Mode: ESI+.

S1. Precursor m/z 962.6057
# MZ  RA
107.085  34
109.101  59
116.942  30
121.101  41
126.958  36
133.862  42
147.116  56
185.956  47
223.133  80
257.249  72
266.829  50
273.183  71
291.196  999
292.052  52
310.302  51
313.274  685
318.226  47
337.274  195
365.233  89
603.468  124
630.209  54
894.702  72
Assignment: Small ions: 147.116 C11H15+, 109.101 C8H13+. RT 955 s.

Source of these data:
Species: Piper nigrum
Study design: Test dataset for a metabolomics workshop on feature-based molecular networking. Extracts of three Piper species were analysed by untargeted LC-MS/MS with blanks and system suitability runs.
Preparation in this study: Plant extracts analysed by untargeted LC-MS/MS on an Orbitrap ID-X; injection volume 1 uL for samples, 10 uL for blanks.
Method: Orbitrap ID-X, LC-MS/MS
Title: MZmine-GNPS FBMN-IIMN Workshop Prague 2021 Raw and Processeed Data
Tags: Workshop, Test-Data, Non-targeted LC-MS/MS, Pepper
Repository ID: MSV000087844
